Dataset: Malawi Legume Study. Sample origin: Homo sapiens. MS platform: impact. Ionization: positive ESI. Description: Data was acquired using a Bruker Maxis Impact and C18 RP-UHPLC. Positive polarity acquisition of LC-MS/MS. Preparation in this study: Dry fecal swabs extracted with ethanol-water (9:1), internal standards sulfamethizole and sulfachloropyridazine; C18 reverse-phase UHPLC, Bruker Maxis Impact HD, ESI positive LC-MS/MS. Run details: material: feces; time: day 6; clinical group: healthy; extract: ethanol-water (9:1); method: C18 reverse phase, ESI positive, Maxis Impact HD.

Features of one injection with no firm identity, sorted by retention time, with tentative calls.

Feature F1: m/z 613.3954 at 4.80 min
102.0694  74 / 127.1085  114 / 141.0156  158 / 149.1293  78 / 162.1431  76 / 175.1468  80 / 177.0335  165 / 177.1121  98 = C8H17O4+ / 187.1464  87 / 215.1790  114 = C16H23+ / 254.9445  80 / 271.2412  96 = C20H31+ / 323.8769  76 / 365.3112  147 / 365.3550  91 / 366.3227  266 / 370.1965  74 / 383.3314  1000 = C27H43O+ / 384.3366  275 / 398.3071  78 / 401.3402  172 = C27H45O2+ / 402.3506  143 / 462.3763  78 / 481.2635  76 / 559.3538  121 / 577.3715  241 = C33H53O8+ loss of 2 H2O / 578.4066  154 / 611.0599  114
Likely formula C33H56O10 ([M+H]+, ion C33H57O10+). Likely class: Steroids and steroid derivatives.
Ranked candidates for C33H56O10 [M+H]+: cholestane-3,7,12,25-tetrol-3-glucuronide, CC(CCCC(C)(C)O)C1CCC2C3C(O)CC4CC(OC5OC(C(=O)O)C(O)C(O)C5O)CCC4(C)C3CC(O)C12C, p=0.23 | other, p=0.77

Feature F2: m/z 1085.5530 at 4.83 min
127.0392  102 = C6H7O3+ / 145.0488  447 = C6H9O4+ / 163.0560  219 / 201.1637  157 = C15H21+ / 203.1799  173 = C15H23+ / 215.1816  89 / 217.1973  86 / 323.2787  74 / 339.0951  118 = C12H19O11+ / 405.3520  268 = C30H45+ / 406.3478  84 / 423.3592  1000 = C30H47O+ / 424.3712  237 / 441.3735  68 = C30H49O2+ / 567.4077  482 / 568.4094  136 / 581.3881  112 / 585.4176  105 / 599.4031  164 = C29H59O12+ / 600.3825  87 / 622.0323  68 / 725.4185  80 = C31H65O18+ / 726.4349  95 / 743.4291  176 / 761.4512  251 / 762.4382  68 / 923.5096  71 / 1085.5575  391 = precursor
Likely formula C54H84O22 ([M+H]+, ion C54H85O22+).
Ranked candidates for C54H84O22 [M+H]+: CC1=C(O)C(=O)CC(OC2CC(C)(C)CC3C4=CCC5C6(C)CCC(OC7OC(C(=O)O)C(O)C(O)C7OC7OC(CO)C(O)C(O)C7OC7OC(CO)C(O)C(O)C7O)C(C)(CO)C6CCC5(C)C4(C)CCC23C)O1, p=0.49 | CC1=C(O)C(=O)CC(OC23CCC(C)(C)CC2C2=CCC4C5(C)CCC(OC6OC(C(=O)O)C(O)C(O)C6OC6OC(CO)C(O)C(O)C6OC6OC(CO)C(O)C(O)C6O)C(C)(CO)C5CCC4(C)C2(C)CC3C)O1, p=0.12 | other, p=0.39

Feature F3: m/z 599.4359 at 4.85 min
115.0760  130 = C6H11O2+ / 117.0921  1000 = C6H13O2+ / 124.1182  78 / 148.0581  94 / 155.1000  88 / 175.1332  577 = C9H19O3+ / 176.1343  169 / 177.1109  114 = C8H17O4+ / 180.9808  78 / 188.0809  121 / 193.1000  98 = C15H13+ / 233.1622  75 / 234.1781  78 / 236.8581  117 / 251.1825  85 / 252.1801  94 / 273.1805  94 / 273.2198  114 = C19H29O+ / 287.1473  107 = C14H23O6+ / 309.2238  140 = C22H29O+ / 341.3063  267 / 347.0645  91 / 371.2182  94 / 385.3346  78 / 466.3394  78 / 505.0071  85 / 562.7657  81 / 599.4335  254 = precursor
[M+H]+ of C30H62O11; best candidate, uncertain: PPG (10), CC(O)COC(C)COC(C)COC(C)COC(C)COC(C)COC(C)COC(C)COC(C)COC(C)CO. Likely class: Organooxygen compounds.
Ranked candidates for C30H62O11 [M+H]+: PPG (10), CC(O)COC(C)COC(C)COC(C)COC(C)COC(C)COC(C)COC(C)COC(C)COC(C)CO, p=0.61 | CC(O)COC(C)COC(C)COC(C)COC(C)COCC(C)OCC(C)OCC(C)OCC(C)OCC(C)O, p=0.17 | other, p=0.22

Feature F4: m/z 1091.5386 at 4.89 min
123.1138  47 / 159.0908  47 / 183.0435  57 = C12H7O2+ / 185.0409  52 = C6H10NaO5+ / 201.1653  66 = C15H21+ / 228.1784  61 / 262.0179  57 / 280.0516  71 / 287.0748  49 / 321.0981  59 = C16H17O7+ / 331.1031  95 = C14H19O9+ / 415.1198  123 / 425.3677  50 / 445.1216  102 / 479.1393  52 / 482.2534  64 / 507.1328  385 / 508.1453  95 / 612.2596  56 / 641.3557  49 / 779.1887  61 / 949.1637  52 / 970.0737  49 / 1021.6404  73 / 1030.5156  61 / 1089.0083  54 / 1089.5280  59 / 1091.5333  1000
[M+Na]+ of C54H84O21; probably Soyasaponin bg, CC1=C(O)C(=O)CC(OC2CC(C)(C)CC3C4=CCC5C6(C)CCC(OC7OC(C(=O)O)C(O)C(O)C7OC7OC(CO)C(O)C(O)C7OC7OC(C)C(O)C(O)C7O)C(C)(CO)C6CCC5(C)C4(C)CCC23C)O1 or a near isomer.
Ranked candidates for C54H84O21 [M+Na]+: Soyasaponin bg, CC1=C(O)C(=O)CC(OC2CC(C)(C)CC3C4=CCC5C6(C)CCC(OC7OC(C(=O)O)C(O)C(O)C7OC7OC(CO)C(O)C(O)C7OC7OC(C)C(O)C(O)C7O)C(C)(CO)C6CCC5(C)C4(C)CCC23C)O1, p=0.81 | other, p=0.19

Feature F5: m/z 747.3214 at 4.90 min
114.9237  68 / 120.0809  57 = C8H10N+ / 143.0036  66 / 161.0023  88 / 175.1345  66 / 198.0901  53 / 214.9347  51 / 285.0641  57 / 289.0560  61 / 299.1381  1000 = C17H19N2O3+ / 300.1408  371 / 301.1495  53 / 313.0699  53 / 320.0220  61 / 371.2335  64 = C22H31N2O3+ / 373.2220  68 / 406.6672  72 / 454.9718  51 / 461.1909  658 / 462.1903  115 / 462.2224  86 = C23H32N3O7+ / 555.3245  61 / 585.2592  96 / 596.7868  53 / 611.3592  72 / 665.0335  72 / 724.9122  51 / 738.8733  55
Ion formula probably C39H47N4O11+. A better scan would help confirm this.
Ranked candidates for C39H46N4O11 [M+H]+: C=CC1=C(C)C(=Cc2[nH]c(Cc3[nH]c(C=C4NC(=O)C(C)=C4C=C)c(C)c3CCC(=O)OCC3OC(O)C(O)C(O)C3O)c(CCC(=O)O)c2C)NC1=O, p=0.25 | C=CC1=C(C)C(=Cc2[nH]c(Cc3[nH]c(C=C4NC(=O)C(C)=C4C=C)c(C)c3CCC(=O)O)c(CCC(=O)OC3OC(CO)C(O)C(O)C3O)c2C)NC1=O, p=0.05 | other, p=0.70

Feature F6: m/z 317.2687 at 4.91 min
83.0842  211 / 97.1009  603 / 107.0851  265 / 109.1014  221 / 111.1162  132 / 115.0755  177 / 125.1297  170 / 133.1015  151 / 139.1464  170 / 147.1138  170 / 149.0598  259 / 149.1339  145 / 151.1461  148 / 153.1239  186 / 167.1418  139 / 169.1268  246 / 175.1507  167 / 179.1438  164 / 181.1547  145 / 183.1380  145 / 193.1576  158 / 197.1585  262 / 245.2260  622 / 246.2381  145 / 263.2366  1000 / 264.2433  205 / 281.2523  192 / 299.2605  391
Likely formula C18H36O4 ([M+H]+, ion C18H37O4+).

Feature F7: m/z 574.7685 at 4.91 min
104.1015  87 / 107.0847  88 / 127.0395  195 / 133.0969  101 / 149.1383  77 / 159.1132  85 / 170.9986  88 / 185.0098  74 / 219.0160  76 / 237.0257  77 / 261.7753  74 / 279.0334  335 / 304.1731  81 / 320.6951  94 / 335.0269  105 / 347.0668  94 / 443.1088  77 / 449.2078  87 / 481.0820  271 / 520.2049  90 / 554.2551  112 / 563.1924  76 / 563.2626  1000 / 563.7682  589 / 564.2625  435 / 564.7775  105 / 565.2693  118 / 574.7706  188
Low-mass fragments fit 133.0969 C5H13N2O2+. No confident formula. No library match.

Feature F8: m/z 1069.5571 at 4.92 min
127.0387  127 = C6H7O3+ / 129.0551  96 = C6H9O3+ / 145.0495  253 = C6H9O4+ / 147.0663  111 = C6H11O4+ / 175.1490  71 = C13H19+ / 177.1650  64 = C13H21+ / 189.1630  70 = C14H21+ / 201.1621  75 / 203.1780  76 = C15H23+ / 217.1950  89 = C16H25+ / 405.3502  159 = C30H45+ / 406.3568  87 / 423.3629  1000 = C30H47O+ / 424.3628  264 / 425.3625  76 = C26H49O4+ / 567.4061  402 / 568.4089  198 / 569.4104  83 / 585.4137  158 / 599.3986  80 / 743.4380  176 / 744.4308  65 / 761.4494  186 / 762.4506  70 / 907.5091  63 / 923.5086  158 = C52H75O14+ / 924.5035  110 / 1069.5552  198 = precursor
[M+H]+ of C54H84O21; a weak lead is Soyasaponin bg, CC1=C(O)C(=O)CC(OC2CC(C)(C)CC3C4=CCC5C6(C)CCC(OC7OC(C(=O)O)C(O)C(O)C7OC7OC(CO)C(O)C(O)C7OC7OC(C)C(O)C(O)C7O)C(C)(CO)C6CCC5(C)C4(C)CCC23C)O1 or something close to it.
Ranked candidates for C54H84O21 [M+H]+: Soyasaponin bg, CC1=C(O)C(=O)CC(OC2CC(C)(C)CC3C4=CCC5C6(C)CCC(OC7OC(C(=O)O)C(O)C(O)C7OC7OC(CO)C(O)C(O)C7OC7OC(C)C(O)C(O)C7O)C(C)(CO)C6CCC5(C)C4(C)CCC23C)O1, p=0.68 | other, p=0.32

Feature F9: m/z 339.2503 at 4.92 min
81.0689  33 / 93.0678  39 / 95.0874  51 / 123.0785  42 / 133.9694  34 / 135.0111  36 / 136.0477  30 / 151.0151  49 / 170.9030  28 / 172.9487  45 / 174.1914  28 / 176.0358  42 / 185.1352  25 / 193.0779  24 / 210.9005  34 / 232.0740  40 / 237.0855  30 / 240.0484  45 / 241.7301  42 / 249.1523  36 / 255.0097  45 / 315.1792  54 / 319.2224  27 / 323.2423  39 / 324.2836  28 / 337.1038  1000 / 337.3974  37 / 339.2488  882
Ion formula probably C18H36NaO4+. A better scan would help confirm this.

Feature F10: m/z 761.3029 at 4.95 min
197.1094  38 / 201.1015  37 / 218.0888  41 / 226.1158  45 / 241.1351  138 = C15H17N2O+ / 251.1077  39 / 271.1415  50 / 287.1420  50 = C21H19O+ / 297.1272  71 / 298.8850  48 / 299.1388  746 = C17H19N2O3+ / 300.1388  131 / 475.1188  63 / 475.1732  1000 / 476.1738  311 / 477.1773  106 / 504.5926  37 / 583.2562  103 / 584.2557  79 = C37H34N3O4+ / 585.2649  41 / 611.0366  47 / 622.0141  36 / 638.7884  44 / 694.9854  50 / 699.9679  37 / 758.3540  44 / 759.2979  66 / 761.3032  144
[M+H]+ of C39H44N4O12; a weak lead is C=CC1=C(C)C(=Cc2[nH]c(Cc3[nH]c(C=C4NC(=O)C(C)=C4C=C)c(C)c3CCC(=O)O)c(CCC(=O)OC3C(O)OC(C(=O)O)C(O)C3O)c2C)NC1=O or something close to it. Likely class: Tetrapyrroles and derivatives.
Ranked candidates for C39H44N4O12 [M+H]+: Bilirubin glucuronide, C=CC1=C(C)C(=Cc2[nH]c(Cc3[nH]c(C=C4NC(=O)C(C)=C4C=C)c(C)c3CCC(=O)O)c(CCC(=O)OC3OC(C(=O)O)C(O)C(O)C3O)c2C)NC1=O, p=0.22 | mono(glucosyluronic acid)bilirubin, C=CC1=C(C)C(=Cc2[nH]c(Cc3[nH]c(C=C4NC(=O)C(C)=C4C=C)c(C)c3CCC(=O)OC3OC(C(=O)O)C(O)C(O)C3O)c(CCC(=O)O)c2C)NC1=O, p=0.13 | C=CC1=C(C)C(=Cc2[nH]c(Cc3[nH]c(C=C4NC(=O)C(C)=C4C=C)c(C)c3CCC(=O)O)c(CCC(=O)OC3C(O)OC(C(=O)O)C(O)C3O)c2C)NC1=O, p=0.12 | C=CC1=C(C)C(=Cc2[nH]c(Cc3[nH]c(C=C4NC(=O)C(C)=C4C=C)c(C)c3CCC(=O)OC3C(O)C(O)OC(C(=O)O)C3O)c(CCC(=O)O)c2C)NC1=O, p=0.04 | C=CC1=C(C)C(=Cc2[nH]c(Cc3[nH]c(C=C4NC(=O)C(C)=C4C=C)c(C)c3CCC(=O)O)c(CCC(=O)OC3C(O)C(O)OC(C(=O)O)C3O)c2C)NC1=O, p=0.03 | other, p=0.46

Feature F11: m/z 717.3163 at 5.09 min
89.0643  89 / 146.0942  62 / 190.1153  45 / 240.1257  45 / 257.1159  47 / 271.1476  52 = C21H19+ / 273.1347  62 / 287.1152  49 = C14H15N4O3+ / 299.1391  1000 = C17H19N2O3+ / 300.1422  109 / 317.1795  47 / 341.2565  45 / 360.8992  76 / 405.6931  50 / 409.0379  47 / 431.1860  175 / 445.1022  61 / 487.1845  47 / 526.3781  61 / 585.2725  50 = C33H37N4O6+ / 585.2962  73 / 586.2647  99 = C31H40NO10+ / 589.3616  45 / 598.4976  66 / 608.2471  49 = C33H38NO10+ / 656.4957  49 / 690.9480  50 / 712.6801  78
Ion formula probably C38H45N4O10+. A better scan would help confirm this.
Ranked candidates for C38H44N4O10 [M+H]+: C=CC1=C(C)C(=Cc2[nH]c(Cc3[nH]c(C=C4NC(=O)C(C)=C4C=C)c(C)c3CCC(=O)O)c(CCC(=O)OC3OCC(O)C(O)C3O)c2C)NC1=O, p=0.25 | other, p=0.75

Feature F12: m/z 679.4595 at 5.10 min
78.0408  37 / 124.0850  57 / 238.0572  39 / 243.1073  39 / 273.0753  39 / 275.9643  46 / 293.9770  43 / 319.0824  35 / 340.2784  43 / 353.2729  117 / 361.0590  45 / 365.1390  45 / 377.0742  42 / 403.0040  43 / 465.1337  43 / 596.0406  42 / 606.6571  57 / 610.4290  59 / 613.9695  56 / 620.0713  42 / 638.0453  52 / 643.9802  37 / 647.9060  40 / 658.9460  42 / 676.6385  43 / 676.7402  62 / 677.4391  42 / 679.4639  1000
Ion formula probably C33H68NaO12+. Another ion of the same compound would help confirm this.

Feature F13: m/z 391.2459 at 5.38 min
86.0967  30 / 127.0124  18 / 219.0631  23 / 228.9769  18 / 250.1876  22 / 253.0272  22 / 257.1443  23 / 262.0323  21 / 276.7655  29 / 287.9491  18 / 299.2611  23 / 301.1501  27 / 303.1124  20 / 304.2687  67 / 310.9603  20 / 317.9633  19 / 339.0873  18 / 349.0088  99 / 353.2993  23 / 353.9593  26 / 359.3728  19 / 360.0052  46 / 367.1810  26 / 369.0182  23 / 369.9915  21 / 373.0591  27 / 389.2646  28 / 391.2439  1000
Low-mass fragments fit 86.0967 C5H12N+. Often a marker: 86.0967 (leucine or isoleucine immonium); isomers are possible. No confident formula. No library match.

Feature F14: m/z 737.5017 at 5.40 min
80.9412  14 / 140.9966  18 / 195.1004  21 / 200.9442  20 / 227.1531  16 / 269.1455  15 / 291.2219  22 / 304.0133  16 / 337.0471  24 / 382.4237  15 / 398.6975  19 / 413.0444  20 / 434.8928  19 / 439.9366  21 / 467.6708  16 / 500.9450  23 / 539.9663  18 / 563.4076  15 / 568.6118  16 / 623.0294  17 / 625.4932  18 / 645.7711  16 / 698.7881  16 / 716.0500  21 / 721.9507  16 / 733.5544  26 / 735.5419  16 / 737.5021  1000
Ion formula probably C36H74NaO13+. Another ion of the same compound would help confirm this.

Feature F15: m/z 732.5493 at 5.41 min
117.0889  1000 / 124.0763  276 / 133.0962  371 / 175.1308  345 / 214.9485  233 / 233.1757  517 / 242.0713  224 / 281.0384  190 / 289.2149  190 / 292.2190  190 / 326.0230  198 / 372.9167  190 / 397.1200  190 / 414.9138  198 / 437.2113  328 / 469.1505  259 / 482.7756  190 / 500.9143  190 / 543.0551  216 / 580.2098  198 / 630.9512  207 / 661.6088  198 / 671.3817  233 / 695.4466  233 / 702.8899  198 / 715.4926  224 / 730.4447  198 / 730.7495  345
Ion formula probably C36H78NO13+. A better scan would help confirm this. Much of the strong signal is not assigned to this ion.

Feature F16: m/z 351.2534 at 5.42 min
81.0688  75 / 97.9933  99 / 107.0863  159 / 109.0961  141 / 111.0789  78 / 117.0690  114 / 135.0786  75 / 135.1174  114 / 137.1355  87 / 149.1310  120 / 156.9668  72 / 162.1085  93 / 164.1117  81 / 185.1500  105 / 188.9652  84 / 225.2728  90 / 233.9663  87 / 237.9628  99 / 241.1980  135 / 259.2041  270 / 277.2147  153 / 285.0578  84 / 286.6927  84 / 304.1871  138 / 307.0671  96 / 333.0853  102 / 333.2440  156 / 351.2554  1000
Ion formula C21H35O4+; adduct and structure open.

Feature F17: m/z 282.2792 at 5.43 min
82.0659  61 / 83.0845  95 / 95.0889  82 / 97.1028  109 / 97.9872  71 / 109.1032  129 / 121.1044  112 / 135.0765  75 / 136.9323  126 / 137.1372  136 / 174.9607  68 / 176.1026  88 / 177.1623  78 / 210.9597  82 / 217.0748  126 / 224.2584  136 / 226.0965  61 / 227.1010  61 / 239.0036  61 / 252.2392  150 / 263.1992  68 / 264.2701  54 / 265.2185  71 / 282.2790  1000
Ion formula probably C18H36NO+.

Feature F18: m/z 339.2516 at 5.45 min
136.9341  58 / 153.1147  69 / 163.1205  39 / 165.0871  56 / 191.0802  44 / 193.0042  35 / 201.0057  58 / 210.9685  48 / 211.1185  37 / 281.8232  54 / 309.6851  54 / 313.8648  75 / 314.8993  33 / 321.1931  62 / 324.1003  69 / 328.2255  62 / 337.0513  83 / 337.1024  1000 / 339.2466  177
Ion formula probably C18H36NaO4+. A better scan would help confirm this. Much of the strong signal is not assigned to this ion.

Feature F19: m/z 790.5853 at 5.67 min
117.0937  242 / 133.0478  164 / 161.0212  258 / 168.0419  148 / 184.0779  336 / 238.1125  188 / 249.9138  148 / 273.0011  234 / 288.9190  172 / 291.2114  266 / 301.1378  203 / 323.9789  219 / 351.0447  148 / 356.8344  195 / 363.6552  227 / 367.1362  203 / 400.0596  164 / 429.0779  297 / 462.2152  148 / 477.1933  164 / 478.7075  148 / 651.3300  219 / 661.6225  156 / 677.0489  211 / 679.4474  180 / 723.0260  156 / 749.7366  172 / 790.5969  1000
Ion formula probably C39H84NO14+. Another ion of the same compound would help confirm this. Much of the strong signal is not assigned to this ion.
